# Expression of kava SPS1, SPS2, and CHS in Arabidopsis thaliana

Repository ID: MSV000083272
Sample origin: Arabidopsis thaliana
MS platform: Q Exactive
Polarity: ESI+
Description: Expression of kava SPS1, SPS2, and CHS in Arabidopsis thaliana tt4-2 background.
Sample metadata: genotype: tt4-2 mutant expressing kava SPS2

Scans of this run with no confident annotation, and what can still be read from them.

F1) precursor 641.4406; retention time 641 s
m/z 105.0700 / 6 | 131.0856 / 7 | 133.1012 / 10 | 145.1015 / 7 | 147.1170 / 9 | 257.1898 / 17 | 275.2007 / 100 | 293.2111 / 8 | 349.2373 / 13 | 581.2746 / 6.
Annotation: Ion formula probably C39H61O7+. Confidence 0.72.
Candidates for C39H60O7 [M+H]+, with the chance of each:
- CCC=CCC1C(=O)C=CC1CCCCCCCC(=O)OCC(CO)OC(=O)CCCCCCCC1C=CC(=O)C1CC=CCC (in silico) 13%
- CCC=CCC1C(=O)C=CC1CCCCCCCC(=O)OCC(O)COC(=O)CCCCCCCC1C=CC(=O)C1CC=CCC (in silico) 4%
- other 83%
Annotated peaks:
- m/z 105.0700 C8H9+
- m/z 131.0856 C10H11+
- m/z 133.1012 C10H13+
- m/z 145.1015 C11H13+
- m/z 147.1170 C11H15+
- m/z 257.1898 C18H25O+
- m/z 275.2007 C18H27O2+
- m/z 293.2111 C18H29O3+
- m/z 349.2373 C21H33O4+

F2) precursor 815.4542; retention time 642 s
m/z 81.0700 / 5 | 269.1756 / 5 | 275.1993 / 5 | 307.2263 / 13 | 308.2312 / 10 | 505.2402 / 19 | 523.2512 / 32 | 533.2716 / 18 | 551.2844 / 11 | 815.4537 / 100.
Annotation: C43H68NaO13+; most likely C43H68O13 as [M+Na]+. No structure assigned. Confidence 0.78.
Annotated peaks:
- m/z 81.0700 C6H9+
- m/z 269.1756 C15H25O4+
- m/z 307.2263 C19H31O3+
- m/z 505.2402 C25H38NaO9+
- m/z 523.2512 C25H40NaO10+
- m/z 533.2716 C27H42NaO9+
- m/z 815.4537 precursor

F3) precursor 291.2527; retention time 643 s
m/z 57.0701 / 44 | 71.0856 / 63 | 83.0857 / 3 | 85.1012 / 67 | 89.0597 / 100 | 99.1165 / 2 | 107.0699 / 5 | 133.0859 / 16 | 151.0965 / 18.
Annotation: Tentatively 2-[2-(2-decoxyethoxy)ethoxy]ethanol, CCCCCCCCCCOCCOCCOCCO or a related isomer (C16H34O4, [M+H]+). Class: Organooxygen compounds. Confidence 0.54.
Candidates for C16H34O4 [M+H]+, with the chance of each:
- 2-[2-(2-decoxyethoxy)ethoxy]ethanol, CCCCCCCCCCOCCOCCOCCO 54%
- 2-[2-(2-decan-2-yloxyethoxy)ethoxy]ethanol, CCCCCCCCC(C)OCCOCCOCCO 4%
- other 42%
Annotated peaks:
- m/z 57.0701 C4H9+
- m/z 71.0856 C5H11+
- m/z 85.1012 C6H13+
- m/z 107.0699 C4H11O3+
- m/z 151.0965 C6H15O4+

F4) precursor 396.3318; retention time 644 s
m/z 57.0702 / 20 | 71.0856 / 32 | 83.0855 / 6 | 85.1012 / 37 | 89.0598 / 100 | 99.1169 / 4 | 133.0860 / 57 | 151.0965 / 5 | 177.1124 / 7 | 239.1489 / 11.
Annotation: Tentatively 2-[2-[2-[2-(2-decoxyethoxy)ethoxy]ethoxy]ethoxy]ethanol, CCCCCCCCCCOCCOCCOCCOCCOCCO or a related isomer (C20H42O6, [M+NH4]+). Class: Organooxygen compounds. Confidence 0.53.
Candidates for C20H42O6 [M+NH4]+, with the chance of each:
- 2-[2-[2-[2-(2-decoxyethoxy)ethoxy]ethoxy]ethoxy]ethanol, CCCCCCCCCCOCCOCCOCCOCCOCCO 53%
- CCCCC(C)CCCCOCCOCCOCCOCCOCCO 6%
- CCCCCCC(C)CCOCCOCCOCCOCCOCCO 5%
- CC(C)CCCCCCCOCCOCCOCCOCCOCCO 4%
- CCCCCC(C)CCCOCCOCCOCCOCCOCCO 4%
- other 28%
Annotated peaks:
- m/z 57.0702 C4H9+
- m/z 71.0856 C5H11+
- m/z 83.0855 C6H11+
- m/z 85.1012 C6H13+
- m/z 89.0598 C4H9O2+
- m/z 99.1169 C7H15+
- m/z 133.0860 C6H13O3+
- m/z 151.0965 C6H15O4+
- m/z 177.1124 C8H17O4+
- m/z 239.1489 C10H23O6+

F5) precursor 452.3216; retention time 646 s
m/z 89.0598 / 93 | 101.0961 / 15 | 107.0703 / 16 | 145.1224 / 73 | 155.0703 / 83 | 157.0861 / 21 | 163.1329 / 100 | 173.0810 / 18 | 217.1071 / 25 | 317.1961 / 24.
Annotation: Likely Bis[2-(2-butoxyethoxy)ethyl] hexandioate, CCCCOCCOCCOC(=O)CCCCC(=O)OCCOCCOCCCC (C22H42O8, [M+NH4]+). Confidence 0.71.
Candidates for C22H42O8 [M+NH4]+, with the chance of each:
- Bis[2-(2-butoxyethoxy)ethyl] hexandioate, CCCCOCCOCCOC(=O)CCCCC(=O)OCCOCCOCCCC 71%
- other 29%
Annotated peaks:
- m/z 89.0598 C4H9O2+
- m/z 101.0961 C6H13O+
- m/z 107.0703 C4H11O3+
- m/z 145.1224 C8H17O2+
- m/z 155.0703 C8H11O3+
- m/z 157.0861 C8H13O3+
- m/z 163.1329 C8H19O3+
- m/z 173.0810 C8H13O4+
- m/z 217.1071 C10H17O5+

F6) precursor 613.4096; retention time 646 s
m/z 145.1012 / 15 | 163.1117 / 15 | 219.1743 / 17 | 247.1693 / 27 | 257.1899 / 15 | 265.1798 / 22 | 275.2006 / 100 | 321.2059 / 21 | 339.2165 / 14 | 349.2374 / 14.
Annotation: C37H57O7+; most likely C37H56O7 as [M+H]+. No structure assigned. Confidence 0.86.
Candidates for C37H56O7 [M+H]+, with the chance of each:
- CCC=CCC1C(=O)C=CC1CCCCCCCC(=O)OCC(CO)OC(=O)CCCCCC1C=CC(=O)C1CC=CCC (in silico) 12%
- CCC=CCC1C(=O)C=CC1CCCCCCCC(=O)OC(CO)COC(=O)CCCCCC1C=CC(=O)C1CC=CCC (in silico) 5%
- other 83%
Annotated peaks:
- m/z 145.1012 C11H13+
- m/z 163.1117 C11H15O+
- m/z 219.1743 C15H23O+
- m/z 247.1693 C16H23O2+
- m/z 257.1899 C18H25O+
- m/z 265.1798 C16H25O3+
- m/z 275.2006 C18H27O2+
- m/z 321.2059 C19H29O4+
- m/z 339.2165 C19H31O5+
- m/z 349.2374 C21H33O4+

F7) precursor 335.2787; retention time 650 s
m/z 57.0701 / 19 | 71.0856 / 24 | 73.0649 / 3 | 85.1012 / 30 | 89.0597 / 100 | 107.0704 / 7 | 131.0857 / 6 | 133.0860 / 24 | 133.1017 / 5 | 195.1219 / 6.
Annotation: Tentatively 2-[2-[2-(2-decoxyethoxy)ethoxy]ethoxy]ethanol, CCCCCCCCCCOCCOCCOCCOCCO or a related isomer (C18H38O5, [M+H]+). Class: Organooxygen compounds. Confidence 0.69.
Candidates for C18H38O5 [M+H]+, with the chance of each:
- 2-[2-[2-(2-decoxyethoxy)ethoxy]ethoxy]ethanol, CCCCCCCCCCOCCOCCOCCOCCO 69%
- other 31%
Annotated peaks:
- m/z 57.0701 C4H9+
- m/z 71.0856 C5H11+
- m/z 85.1012 C6H13+
- m/z 107.0704 C4H11O3+
- m/z 131.0857 C10H11+
- m/z 133.1017 C10H13+
- m/z 195.1219 C8H19O5+

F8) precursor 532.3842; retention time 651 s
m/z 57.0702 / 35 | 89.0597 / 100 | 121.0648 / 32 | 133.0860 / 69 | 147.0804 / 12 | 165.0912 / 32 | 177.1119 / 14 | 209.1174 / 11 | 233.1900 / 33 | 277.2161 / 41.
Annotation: Likely CC(C)(C)CC(C)(C)c1ccc(OCCOCCOCCOCCOCCOCCOCCO)cc1 (C28H50O8, [M+NH4]+). Class: Benzene and substituted derivatives. Confidence 0.78.
Candidates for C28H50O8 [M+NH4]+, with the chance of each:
- CC(C)(C)CC(C)(C)c1ccc(OCCOCCOCCOCCOCCOCCOCCO)cc1 78%
- other 22%
Annotated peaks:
- m/z 57.0702 C4H9+
- m/z 121.0648 C8H9O+
- m/z 147.0804 C10H11O+
- m/z 165.0912 C10H13O2+
- m/z 209.1174 C12H17O3+
- m/z 233.1900 C16H25O+
- m/z 277.2161 C18H29O2+

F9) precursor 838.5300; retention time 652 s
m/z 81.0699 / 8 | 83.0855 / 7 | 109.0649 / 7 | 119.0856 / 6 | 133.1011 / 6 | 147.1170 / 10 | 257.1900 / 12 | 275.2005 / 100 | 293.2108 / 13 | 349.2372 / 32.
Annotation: Fragments with one fitting formula: 147.1170 C11H15+, 133.1011 C10H13+, 119.0856 C9H11+, 109.0649 C7H9O+, 83.0855 C6H11+, 81.0699 C6H9+.

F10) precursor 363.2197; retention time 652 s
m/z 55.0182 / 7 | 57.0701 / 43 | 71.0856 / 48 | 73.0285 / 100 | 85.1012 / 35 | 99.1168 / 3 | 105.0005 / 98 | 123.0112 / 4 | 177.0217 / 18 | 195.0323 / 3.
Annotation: Ion formula probably C18H35O5S+. Confidence 0.80.
Candidates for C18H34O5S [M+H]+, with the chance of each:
- CCCCCCCCCCCCOC(=O)CCS(=O)CCC(=O)O (in silico) 17%
- other 83%
Annotated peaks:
- m/z 55.0182 C3H3O+
- m/z 57.0701 C4H9+
- m/z 71.0856 C5H11+
- m/z 73.0285 C3H5O2+
- m/z 85.1012 C6H13+
- m/z 105.0005 C3H5O2S+
- m/z 123.0112 C3H7O3S+
- m/z 177.0217 C6H9O4S+

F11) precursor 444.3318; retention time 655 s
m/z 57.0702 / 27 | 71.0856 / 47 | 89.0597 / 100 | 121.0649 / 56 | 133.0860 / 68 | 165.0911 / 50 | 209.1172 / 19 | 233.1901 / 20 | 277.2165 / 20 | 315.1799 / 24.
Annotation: Likely CC(C)(C)CC(C)(C)c1ccc(OCCOCCOCCOCCOCCO)cc1 (C24H42O6, [M+NH4]+). Class: Benzene and substituted derivatives. Confidence 0.75.
Candidates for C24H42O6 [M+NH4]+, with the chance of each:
- CC(C)(C)CC(C)(C)c1ccc(OCCOCCOCCOCCOCCO)cc1 75%
- other 25%
Annotated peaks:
- m/z 57.0702 C4H9+
- m/z 71.0856 C5H11+
- m/z 121.0649 C8H9O+
- m/z 165.0911 C10H13O2+
- m/z 209.1172 C12H17O3+
- m/z 233.1901 C16H25O+
- m/z 315.1799 C16H27O6+

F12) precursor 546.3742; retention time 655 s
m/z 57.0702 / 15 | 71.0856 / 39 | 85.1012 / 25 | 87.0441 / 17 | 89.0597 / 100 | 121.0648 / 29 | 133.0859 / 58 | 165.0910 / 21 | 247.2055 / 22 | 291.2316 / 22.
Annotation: Fragments with one fitting formula: 165.0910 C10H13O2+, 133.0859 C6H13O3+, 121.0648 C8H9O+, 89.0597 C4H9O2+, 87.0441 C4H7O2+, 85.1012 C6H13+, 71.0856 C5H11+, 57.0702 C4H9+. Often a marker: 133.0859 (polyethylene glycol unit), 89.0597 (polyethylene glycol unit); isomers are possible. Tentative formulas, best first: C27H52N3O8+, score 0.40.

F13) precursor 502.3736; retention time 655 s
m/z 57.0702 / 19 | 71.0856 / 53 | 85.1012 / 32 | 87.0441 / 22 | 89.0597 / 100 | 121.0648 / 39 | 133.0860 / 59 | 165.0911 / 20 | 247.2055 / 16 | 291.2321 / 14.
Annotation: Tentatively CCCCCCCCCc1ccc(OCCOCCOCCOCCOCCOCCO)cc1 or a related isomer (C27H48O7, [M+NH4]+). Class: Benzene and substituted derivatives. Confidence 0.51.
Candidates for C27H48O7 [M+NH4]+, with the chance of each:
- CCCCCCC(C)(C)c1ccc(OCCOCCOCCOCCOCCOCCO)cc1 21%
- CCCCCCCCCc1ccc(OCCOCCOCCOCCOCCOCCO)cc1 14%
- other 65%
Annotated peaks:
- m/z 57.0702 C4H9+
- m/z 71.0856 C5H11+
- m/z 85.1012 C6H13+
- m/z 87.0441 C4H7O2+
- m/z 121.0648 C8H9O+
- m/z 165.0911 C10H13O2+
- m/z 247.2055 C17H27O+

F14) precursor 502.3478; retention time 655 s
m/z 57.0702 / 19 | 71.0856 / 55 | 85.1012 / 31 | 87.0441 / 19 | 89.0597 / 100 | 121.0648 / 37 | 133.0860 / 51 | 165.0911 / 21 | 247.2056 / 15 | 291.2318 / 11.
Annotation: Fragments with one fitting formula: 165.0911 C10H13O2+, 133.0860 C6H13O3+, 121.0648 C8H9O+, 89.0597 C4H9O2+, 87.0441 C4H7O2+, 85.1012 C6H13+, 71.0856 C5H11+, 57.0702 C4H9+. Often a marker: 133.0860 (polyethylene glycol unit), 89.0597 (polyethylene glycol unit); isomers are possible. Tentative formulas, best first: C25H48N3O7+, score 0.09.

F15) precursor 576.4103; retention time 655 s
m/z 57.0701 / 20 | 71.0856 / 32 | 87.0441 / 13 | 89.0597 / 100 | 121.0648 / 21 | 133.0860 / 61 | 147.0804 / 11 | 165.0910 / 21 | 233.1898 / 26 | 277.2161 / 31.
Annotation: [M+NH4]+ of C30H54O9; best candidate, uncertain: Anapoe-X-114, CC(C)(C)CC(C)(C)c1ccc(OCCOCCOCCOCCOCCOCCOCCOCCO)cc1. Confidence 0.52.
Candidates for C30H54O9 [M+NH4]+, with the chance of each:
- Anapoe-X-114, CC(C)(C)CC(C)(C)c1ccc(OCCOCCOCCOCCOCCOCCOCCOCCO)cc1 52%
- CCCCCCCCc1ccc(OCCOCCOCCOCCOCCOCCOCCOCCO)cc1 11%
- other 37%
Annotated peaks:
- m/z 57.0701 C4H9+
- m/z 71.0856 C5H11+
- m/z 87.0441 C4H7O2+
- m/z 89.0597 C4H9O2+
- m/z 121.0648 C8H9O+
- m/z 133.0860 C6H13O3+
- m/z 147.0804 C10H11O+
- m/z 165.0910 C10H13O2+
- m/z 233.1898 C16H25O+
- m/z 277.2161 C18H29O2+
